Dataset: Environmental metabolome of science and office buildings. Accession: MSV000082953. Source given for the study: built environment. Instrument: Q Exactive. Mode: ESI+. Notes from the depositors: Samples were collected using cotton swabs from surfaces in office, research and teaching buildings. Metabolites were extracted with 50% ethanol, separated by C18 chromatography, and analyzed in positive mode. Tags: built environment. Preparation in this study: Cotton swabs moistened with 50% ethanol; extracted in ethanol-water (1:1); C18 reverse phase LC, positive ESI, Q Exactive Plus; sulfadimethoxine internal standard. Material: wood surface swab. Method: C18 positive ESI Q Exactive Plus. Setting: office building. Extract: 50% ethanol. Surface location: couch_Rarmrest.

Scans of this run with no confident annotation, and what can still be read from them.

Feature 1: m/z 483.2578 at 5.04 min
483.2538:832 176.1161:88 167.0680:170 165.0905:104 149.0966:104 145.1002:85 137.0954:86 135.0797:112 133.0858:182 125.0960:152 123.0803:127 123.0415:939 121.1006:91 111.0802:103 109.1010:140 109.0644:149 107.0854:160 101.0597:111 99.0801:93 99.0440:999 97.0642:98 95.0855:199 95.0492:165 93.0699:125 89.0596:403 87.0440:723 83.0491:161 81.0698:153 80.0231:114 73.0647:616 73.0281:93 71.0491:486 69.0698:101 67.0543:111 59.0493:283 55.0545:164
Fragments with one fitting formula: 133.0858 C6H13O3+, 125.0960 C8H13O+, 123.0803 C8H11O+, 121.1006 C9H13+, 111.0802 C7H11O+, 109.1010 C8H13+, 109.0644 C7H9O+, 107.0854 C8H11+, 101.0597 C5H9O2+, 99.0801 C6H11O+, 99.0440 C5H7O2+, 97.0642 C6H9O+, 95.0855 C7H11+, 95.0492 C6H7O+, 93.0699 C7H9+, 89.0596 C4H9O2+, 87.0440 C4H7O2+, 83.0491 C5H7O+, 81.0698 C6H9+, 73.0647 C4H9O+, 73.0281 C3H5O2+, 71.0491 C4H7O+, 69.0698 C5H9+, 67.0543 C5H7+, 59.0493 C3H7O+, 55.0545 C4H7+.

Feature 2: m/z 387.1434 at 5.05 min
387.1403:406[C21H23O7+ (precursor)] 369.1310:189 357.1335:255[C20H21O6+ loss of CH2O] 351.1198:181 337.1064:500[C20H17O5+ loss of CH6O2] 319.0956:229[C20H15O4+ loss of CH8O3] 305.0806:310[C19H13O4+ loss of C2H10O3] 284.2578:526 240.2320:652 231.1001:176 205.0851:162[C12H13O3+] 195.0650:169[C10H11O4+] 191.0701:301[C11H11O3+] 189.1121:399[C9H17O4+] 181.0497:345[C9H9O4+] 167.0701:999[C9H11O3+] 137.0597:969[C8H9O2+] 135.0803:181[C9H11O+] 125.0959:583[C8H13O+] 121.1011:166[C9H13+] 111.0806:195[C7H11O+] 109.1011:204[C8H13+] 107.0854:359[C8H11+] 107.0491:177[C7H7O+] 99.0440:190[C5H7O2+] 97.1012:604[C7H13+] 97.0647:180[C6H9O+] 95.0853:318[C7H11+] 95.0491:175[C6H7O+] 93.0698:252[C7H9+] 83.0855:347[C6H11+] 81.0699:335[C6H9+] 79.0543:253[C6H7+] 69.0698:176[C5H9+] 55.0546:335[C4H7+] 55.0181:163[C3H3O+]
Tentative composition C21H23O7+. Confidence 0.83.
Structure candidates for C21H22O7 [M+H]+, most likely first: COc1cc(C2Oc3c(OC)cc(C=CC=O)cc3C2CO)cc(OC)c1O, p=19%; COc1cc(C2OCC3=C(c4cc(OC)c(O)c(OC)c4)OCC32)ccc1O, p=4%; COc1cc(CC2C(=O)OCC2Cc2cc(OC)c3c(c2)OCO3)ccc1O, p=3%; not listed, p=74%

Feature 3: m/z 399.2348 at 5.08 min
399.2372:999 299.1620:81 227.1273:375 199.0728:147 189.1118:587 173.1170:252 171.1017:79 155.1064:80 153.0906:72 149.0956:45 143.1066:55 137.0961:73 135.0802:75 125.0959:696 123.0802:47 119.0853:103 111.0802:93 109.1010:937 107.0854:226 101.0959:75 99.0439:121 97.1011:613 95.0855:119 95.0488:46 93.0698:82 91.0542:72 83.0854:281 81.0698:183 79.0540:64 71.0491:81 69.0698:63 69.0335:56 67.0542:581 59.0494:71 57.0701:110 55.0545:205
Fragments with one fitting formula: 173.1170 C9H17O3+, 171.1017 C9H15O3+, 155.1064 C9H15O2+, 143.1066 C8H15O2+, 137.0961 C9H13O+, 135.0802 C9H11O+, 125.0959 C8H13O+, 123.0802 C8H11O+, 119.0853 C9H11+, 111.0802 C7H11O+, 109.1010 C8H13+, 107.0854 C8H11+, 101.0959 C6H13O+, 99.0439 C5H7O2+, 97.1011 C7H13+, 95.0855 C7H11+, 93.0698 C7H9+, 91.0542 C7H7+, 83.0854 C6H11+, 81.0698 C6H9+, 79.0540 C6H7+, 71.0491 C4H7O+, 69.0698 C5H9+, 69.0335 C4H5O+, 67.0542 C5H7+, 59.0494 C3H7O+, 57.0701 C4H9+, 55.0545 C4H7+. Tentative formulas, best first: C19H36NaO7+ (100% of fragment height).

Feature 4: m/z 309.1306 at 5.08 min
309.1304:999[C14H22NaO6+ (precursor)] 291.1950:122 291.1585:35 273.1844:48 193.1220:53[C12H17O2+] 165.0905:30[C10H13O2+] 163.1113:30[C11H15O+] 162.0672:29[C10H10O2+•] 161.0594:25[C10H9O2+] 149.0959:26[C10H13O+] 147.0802:23[C10H11O+] 145.1007:26[C11H13+] 137.0958:23[C9H13O+] 137.0596:36[C8H9O2+] 135.0802:32[C9H11O+] 133.1012:27[C10H13+] 133.0646:25[C9H9O+] 125.0962:28[C8H13O+] 123.0802:38[C8H11O+] 121.1010:31[C9H13+] 121.0646:24[C8H9O+] 119.0853:27[C9H11+] 111.0804:22[C7H11O+] 109.1012:33[C8H13+] 109.0647:40[C7H9O+] 107.0854:40[C8H11+] 105.0696:24[C8H9+] 99.0803:32[C6H11O+] 99.0439:75[C5H7O2+] 95.0854:36[C7H11+] 93.0698:35[C7H9+] 85.0647:25[C5H9O+] 81.0698:34[C6H9+] 71.0854:28[C5H11+] 71.0492:26[C4H7O+] 59.0494:23[C3H7O+]
The ion is C14H22NaO6+. This ion alone may not settle the call. Confidence 0.93.

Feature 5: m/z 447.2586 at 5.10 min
429.2488:419[C22H37O8+ loss of H2O] 411.2355:175 259.1529:146[C13H23O5+] 245.1372:154[C12H21O5+] 241.2352:109 241.1430:389[C13H21O4+] 240.2321:103 227.1272:332[C12H19O4+] 203.1272:277[C10H19O4+] 193.0857:191[C11H13O3+] 189.1119:286[C9H17O4+] 167.1071:74[C10H15O2+] 150.0628:93 149.0951:73[C10H13O+] 149.0594:999[C9H9O2+] 149.0231:410[C8H5O3+] 139.1115:219[C9H15O+] 125.0959:320[C8H13O+] 123.0803:103[C8H11O+] 121.1010:199[C9H13+] 109.1007:78[C8H13+] 109.0649:94[C7H9O+] 107.0854:159[C8H11+] 105.0334:161[C7H5O+] 99.0440:128[C5H7O2+] 97.1011:178[C7H13+] 95.0854:128[C7H11+] 95.0490:73[C6H7O+] 93.0696:109[C7H9+] 89.0596:268[C4H9O2+] 83.0492:96[C5H7O+] 81.0697:143[C6H9+] 69.0699:88[C5H9+] 67.0542:88[C5H7+] 59.0493:74[C3H7O+] 55.0543:86[C4H7+]
Tentative composition C22H39O9+.

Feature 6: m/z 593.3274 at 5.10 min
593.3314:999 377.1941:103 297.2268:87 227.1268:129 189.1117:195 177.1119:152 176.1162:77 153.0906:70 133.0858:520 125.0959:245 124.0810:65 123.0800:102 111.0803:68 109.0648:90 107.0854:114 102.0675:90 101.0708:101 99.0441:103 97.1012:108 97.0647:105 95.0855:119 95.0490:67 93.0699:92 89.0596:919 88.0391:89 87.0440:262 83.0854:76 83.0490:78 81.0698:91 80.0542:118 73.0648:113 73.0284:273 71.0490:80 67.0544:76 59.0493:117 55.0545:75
Fragments with one fitting formula: 133.0858 C6H13O3+, 125.0959 C8H13O+, 123.0800 C8H11O+, 111.0803 C7H11O+, 109.0648 C7H9O+, 107.0854 C8H11+, 101.0708 C4H9N2O+, 99.0441 C5H7O2+, 97.1012 C7H13+, 97.0647 C6H9O+, 95.0855 C7H11+, 95.0490 C6H7O+, 93.0699 C7H9+, 89.0596 C4H9O2+, 88.0391 C3H6NO2+, 87.0440 C4H7O2+, 83.0854 C6H11+, 83.0490 C5H7O+, 81.0698 C6H9+, 73.0648 C4H9O+, 73.0284 C3H5O2+, 71.0490 C4H7O+, 67.0544 C5H7+, 59.0493 C3H7O+, 55.0545 C4H7+. Tentative formulas, best first: C27H49N2O12+ (92% of fragment height); C26H46N6NaO8+ (96% of fragment height).

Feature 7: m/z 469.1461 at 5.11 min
469.1458:999[C23H26NaO9+ (precursor)] 233.0784:24[C11H14NaO4+] 227.1268:30[C12H19O4+] 225.1105:12 189.1116:41[C9H17O4+] 179.1065:12[C11H15O2+] 161.0956:20[C11H13O+] 151.1115:13[C10H15O+] 149.0960:15[C10H13O+] 135.0800:14[C9H11O+] 133.1011:23[C10H13+] 129.0525:16[C4H10NaO3+] 125.0959:55[C8H13O+] 123.0803:14[C8H11O+] 121.1010:13[C9H13+] 119.0853:14[C9H11+] 115.0752:13[C6H11O2+] 109.1010:19[C8H13+] 109.0645:13[C7H9O+] 107.0856:31[C8H11+] 105.0696:16[C8H9+] 99.0441:28[C5H7O2+] 97.1011:38[C7H13+] 95.0853:27[C7H11+] 95.0491:12[C6H7O+] 93.0697:23[C7H9+] 91.0541:12[C7H7+] 89.0597:21[C4H9O2+] 83.0854:23[C6H11+] 83.0490:15[C5H7O+] 81.0698:22[C6H9+] 73.0646:14[C4H9O+] 69.0698:14[C5H9+] 67.0543:14[C5H7+] 59.0493:15[C3H7O+] 55.0545:23[C4H7+]
Likely formula C23H26O9 ([M+Na]+, ion C23H26NaO9+). Confidence 0.77.

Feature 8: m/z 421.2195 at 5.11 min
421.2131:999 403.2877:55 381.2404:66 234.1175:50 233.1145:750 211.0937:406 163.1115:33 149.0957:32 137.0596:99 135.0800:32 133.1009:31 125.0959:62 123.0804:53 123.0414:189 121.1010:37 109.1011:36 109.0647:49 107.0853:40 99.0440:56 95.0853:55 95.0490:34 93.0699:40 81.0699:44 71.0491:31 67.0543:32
Fragments with one fitting formula: 137.0596 C8H9O2+, 125.0959 C8H13O+, 123.0804 C8H11O+, 109.0647 C7H9O+, 107.0853 C8H11+, 99.0440 C5H7O2+, 95.0853 C7H11+, 93.0699 C7H9+, 81.0699 C6H9+. Tentative formulas, best first: C21H34NaO7+ (87% of fragment height).

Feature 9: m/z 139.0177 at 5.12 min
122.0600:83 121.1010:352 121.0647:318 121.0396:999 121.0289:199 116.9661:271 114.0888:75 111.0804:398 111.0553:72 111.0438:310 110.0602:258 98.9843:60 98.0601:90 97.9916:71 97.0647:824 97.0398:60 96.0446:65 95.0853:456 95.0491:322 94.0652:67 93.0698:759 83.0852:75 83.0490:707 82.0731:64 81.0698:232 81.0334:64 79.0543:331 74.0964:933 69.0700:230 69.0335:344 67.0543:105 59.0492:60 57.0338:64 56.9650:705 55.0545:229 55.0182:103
Fragments with one fitting formula: 59.0492 C3H7O+, 57.0338 C3H5O+, 55.0545 C4H7+.

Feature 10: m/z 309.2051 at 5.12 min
309.2012:999 291.1938:592 273.1836:269[C18H25O2+ loss of 2 H2O] 267.1012:155 205.1219:182[C13H17O2+] 193.1222:292[C12H17O2+] 165.0905:160[C10H13O2+] 163.1112:182[C11H15O+] 162.0673:278[C10H10O2+•] 161.0593:204[C10H9O2+] 149.0960:164[C10H13O+] 147.0804:157[C10H11O+] 137.0958:169[C9H13O+] 137.0597:263[C8H9O2+] 135.0806:169[C9H11O+] 133.1008:149[C10H13+] 133.0646:237[C9H9O+] 131.0850:150[C10H11+] 125.0961:178[C8H13O+] 123.0804:201[C8H11O+] 121.1011:214[C9H13+] 119.0854:142[C9H11+] 111.0800:159[C7H11O+] 109.1012:142[C8H13+] 109.0647:242[C7H9O+] 107.0854:265[C8H11+] 107.0492:192[C7H7O+] 99.0803:242[C6H11O+] 99.0439:373[C5H7O2+] 95.0854:255[C7H11+] 93.0698:249[C7H9+] 85.0647:200[C5H9O+] 81.0699:218[C6H9+] 71.0854:193[C5H11+] 71.0491:179[C4H7O+] 59.0494:180[C3H7O+]
Likely formula C18H28O4 ([M+H]+, ion C18H29O4+). Confidence 0.79.

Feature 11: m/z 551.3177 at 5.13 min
551.3153:999[C28H48NaO9+ (precursor)] 533.3074:71[C28H46NaO8+ loss of H2O] 435.2327:105 393.2256:84 387.2385:96[C20H35O7+] 377.1927:111[C19H30NaO6+] 369.2262:83[C20H33O6+] 349.1985:104[C18H30NaO5+] 336.1851:69 335.1825:637[C17H28NaO5+] 309.1665:103[C15H26NaO5+] 291.1564:70[C15H24NaO4+] 251.1252:258[C12H20NaO4+] 245.1374:70[C12H21O5+] 235.0937:81[C11H16NaO4+] 227.1274:160[C12H19O4+] 225.1093:93[C10H18NaO4+] 191.1045:78[C10H16NaO2+] 189.1120:152[C9H17O4+] 184.0731:78[C9H12O4+•] 176.1174:68 152.1432:92 151.0735:75[C7H12NaO2+] 133.0858:173[C6H13O3+] 125.0960:184[C8H13O+] 123.0416:154[C5H8NaO2+] 107.0854:95[C8H11+] 101.0597:69[C5H9O2+] 99.0440:116[C5H7O2+] 97.1012:93[C7H13+] 89.0596:330[C4H9O2+] 88.0392:66 87.0439:83[C4H7O2+] 81.0698:73[C6H9+] 73.0284:78[C3H5O2+] 59.0494:83[C3H7O+]
Tentative composition C28H48NaO9+. A better scan would help confirm this. Confidence 0.74.

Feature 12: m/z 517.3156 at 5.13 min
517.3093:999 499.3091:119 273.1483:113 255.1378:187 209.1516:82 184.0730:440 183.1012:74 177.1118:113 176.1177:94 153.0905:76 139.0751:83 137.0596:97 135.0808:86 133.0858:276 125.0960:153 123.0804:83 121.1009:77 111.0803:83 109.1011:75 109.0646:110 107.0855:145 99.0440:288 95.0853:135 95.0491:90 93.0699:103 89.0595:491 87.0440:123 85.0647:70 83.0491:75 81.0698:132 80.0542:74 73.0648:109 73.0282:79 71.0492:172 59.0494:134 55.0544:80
Fragments with one fitting formula: 137.0596 C8H9O2+, 135.0808 C9H11O+, 133.0858 C6H13O3+, 125.0960 C8H13O+, 123.0804 C8H11O+, 121.1009 C9H13+, 111.0803 C7H11O+, 109.1011 C8H13+, 109.0646 C7H9O+, 107.0855 C8H11+, 99.0440 C5H7O2+, 95.0853 C7H11+, 95.0491 C6H7O+, 93.0699 C7H9+, 89.0595 C4H9O2+, 87.0440 C4H7O2+, 85.0647 C5H9O+, 83.0491 C5H7O+, 81.0698 C6H9+, 73.0648 C4H9O+, 73.0282 C3H5O2+, 71.0492 C4H7O+, 59.0494 C3H7O+, 55.0544 C4H7+.

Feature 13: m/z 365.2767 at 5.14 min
365.2766:999[C19H38N2NaO3+ (precursor)] 308.2747:51 307.2715:434[C17H36N2NaO+ loss of C2H2O2] 263.2174:34 262.2138:347[C15H29NNaO+] 241.2349:19 240.2319:209[C15H30NO+] 126.0524:389[C4H9NNaO2+] 123.0415:38[C5H8NaO2+]
Likely Lauramidopropyl betaine, CCCCCCCCCCCC(=O)NCCC[N+](C)(C)CC(=O)[O-] or a close isomer (C19H38N2O3, [M+Na]+). Confidence 0.85.
Structure candidates for C19H38N2O3 [M+Na]+, most likely first: Lauramidopropyl betaine, CCCCCCCCCCCC(=O)NCCC[N+](C)(C)CC(=O)[O-], p=85%; not listed, p=15%

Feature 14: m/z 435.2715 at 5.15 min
435.2728:999[C23H40NaO6+ (precursor)] 417.2643:17 400.2406:39 399.2375:79 377.2299:11[C20H34NaO5+ loss of C3H6O] 335.1821:13[C17H28NaO5+] 319.1868:14[C17H28NaO4+] 246.1414:13 245.1376:57[C12H21O5+] 233.0798:12 230.1468:14 229.1431:60[C12H21O4+] 228.1309:24 227.1274:111[C12H19O4+] 209.0805:19[C11H13O4+] 189.1119:47[C9H17O4+] 181.0856:10[C10H13O3+] 181.0495:21[C9H9O4+] 177.0546:11[C10H9O3+] 173.1173:23[C9H17O3+] 167.0700:25[C9H11O3+] 155.1066:9[C9H15O2+] 153.0910:11[C9H13O2+] 149.0594:10[C9H9O2+] 135.0802:9[C9H11O+] 125.0960:56[C8H13O+] 110.1044:9 109.1010:53[C8H13+] 107.0853:17[C8H11+] 99.0442:9[C5H7O2+] 97.1010:24[C7H13+] 95.0853:11[C7H11+] 93.0699:10[C7H9+] 83.0855:12[C6H11+] 81.0699:9[C6H9+] 67.0543:29[C5H7+]
Likely formula C23H40O6 ([M+Na]+, ion C23H40NaO6+). This ion alone may not settle the call. Confidence 0.84.

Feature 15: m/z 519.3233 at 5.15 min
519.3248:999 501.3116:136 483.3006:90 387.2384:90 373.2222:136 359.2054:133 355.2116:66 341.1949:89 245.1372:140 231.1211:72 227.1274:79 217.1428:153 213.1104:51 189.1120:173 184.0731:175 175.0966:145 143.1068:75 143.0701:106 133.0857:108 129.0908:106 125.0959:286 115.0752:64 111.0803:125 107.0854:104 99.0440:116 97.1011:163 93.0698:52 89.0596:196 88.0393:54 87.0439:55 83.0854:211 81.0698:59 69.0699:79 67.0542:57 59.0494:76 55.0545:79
Fragments with one fitting formula: 143.1068 C8H15O2+, 143.0701 C7H11O3+, 133.0857 C6H13O3+, 129.0908 C7H13O2+, 125.0959 C8H13O+, 115.0752 C6H11O2+, 111.0803 C7H11O+, 107.0854 C8H11+, 99.0440 C5H7O2+, 97.1011 C7H13+, 93.0698 C7H9+, 89.0596 C4H9O2+, 88.0393 C3H6NO2+, 87.0439 C4H7O2+, 83.0854 C6H11+, 81.0698 C6H9+, 69.0699 C5H9+, 67.0542 C5H7+, 59.0494 C3H7O+, 55.0545 C4H7+.

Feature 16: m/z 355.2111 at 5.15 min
355.2103:46[C19H31O6+ (precursor)] 189.1119:144[C9H17O4+] 168.1098:57 167.1064:999[C10H15O2+] 149.0959:123[C10H13O+] 125.0959:104[C8H13O+] 121.1010:96[C9H13+] 107.0854:677[C8H11+] 97.1011:54[C7H13+] 93.0698:46[C7H9+]
Likely formula C19H30O6 ([M+H]+, ion C19H31O6+). Confidence 0.90.
